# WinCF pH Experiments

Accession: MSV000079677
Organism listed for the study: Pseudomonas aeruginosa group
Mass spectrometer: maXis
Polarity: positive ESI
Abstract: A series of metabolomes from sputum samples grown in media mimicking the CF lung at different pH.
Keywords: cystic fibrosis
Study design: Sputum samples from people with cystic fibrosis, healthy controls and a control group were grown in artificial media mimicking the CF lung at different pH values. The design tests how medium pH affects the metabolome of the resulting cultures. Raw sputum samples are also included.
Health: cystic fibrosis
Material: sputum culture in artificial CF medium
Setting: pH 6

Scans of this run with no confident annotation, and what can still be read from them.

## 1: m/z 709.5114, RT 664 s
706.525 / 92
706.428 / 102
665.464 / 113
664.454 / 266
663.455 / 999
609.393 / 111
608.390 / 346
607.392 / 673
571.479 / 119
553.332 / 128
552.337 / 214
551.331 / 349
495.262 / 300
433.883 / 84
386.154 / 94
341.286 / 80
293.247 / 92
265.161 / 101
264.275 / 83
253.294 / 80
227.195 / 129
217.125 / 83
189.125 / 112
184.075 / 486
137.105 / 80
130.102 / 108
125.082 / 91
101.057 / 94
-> Precursor loses C2H7N to 664.454. Small ions: 125.082 C5H9N4+. No confident formula. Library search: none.

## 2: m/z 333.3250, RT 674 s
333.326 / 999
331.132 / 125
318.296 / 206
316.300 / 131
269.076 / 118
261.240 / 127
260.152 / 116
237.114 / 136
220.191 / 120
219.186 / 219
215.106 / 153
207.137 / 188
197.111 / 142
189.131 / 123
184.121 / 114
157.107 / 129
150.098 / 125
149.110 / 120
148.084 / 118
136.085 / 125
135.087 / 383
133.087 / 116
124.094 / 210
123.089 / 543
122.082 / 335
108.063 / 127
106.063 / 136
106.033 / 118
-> Tentative composition C22H41N2+. This scan alone may not settle the call. Much of the strong signal is not assigned to this ion.

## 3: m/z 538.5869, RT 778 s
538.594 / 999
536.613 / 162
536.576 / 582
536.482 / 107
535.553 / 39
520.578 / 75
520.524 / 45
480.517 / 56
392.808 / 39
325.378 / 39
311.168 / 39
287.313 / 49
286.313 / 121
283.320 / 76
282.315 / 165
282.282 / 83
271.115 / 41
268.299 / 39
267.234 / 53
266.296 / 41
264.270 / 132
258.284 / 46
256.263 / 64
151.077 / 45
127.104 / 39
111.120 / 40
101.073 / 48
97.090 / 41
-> Precursor loses H2O to 520.578. No confident formula. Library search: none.

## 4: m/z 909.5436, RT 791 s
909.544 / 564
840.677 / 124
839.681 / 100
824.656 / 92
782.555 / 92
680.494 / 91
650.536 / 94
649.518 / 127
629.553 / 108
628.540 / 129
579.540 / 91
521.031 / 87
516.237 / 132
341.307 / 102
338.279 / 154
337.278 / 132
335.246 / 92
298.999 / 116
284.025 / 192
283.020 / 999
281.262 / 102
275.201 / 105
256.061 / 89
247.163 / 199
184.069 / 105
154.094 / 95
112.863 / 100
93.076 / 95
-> Probably PI 38:4, C47H83O13P, as [M+Na]+. Confidence 0.75.
Peak formulas, by exact mass: 275.201 C18H27O2+; 341.307 C21H41O3+; 629.553 C41H73O4+; 909.544 C47H83NaO13P+ precursor

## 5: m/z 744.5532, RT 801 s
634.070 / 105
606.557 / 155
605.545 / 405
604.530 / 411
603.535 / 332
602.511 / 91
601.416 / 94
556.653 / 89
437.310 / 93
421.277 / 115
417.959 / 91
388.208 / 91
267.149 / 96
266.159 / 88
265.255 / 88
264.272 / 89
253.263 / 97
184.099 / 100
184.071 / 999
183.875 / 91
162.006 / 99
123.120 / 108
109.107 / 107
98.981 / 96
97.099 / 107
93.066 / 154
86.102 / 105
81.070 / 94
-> Tentative composition C41H79NO8P+.
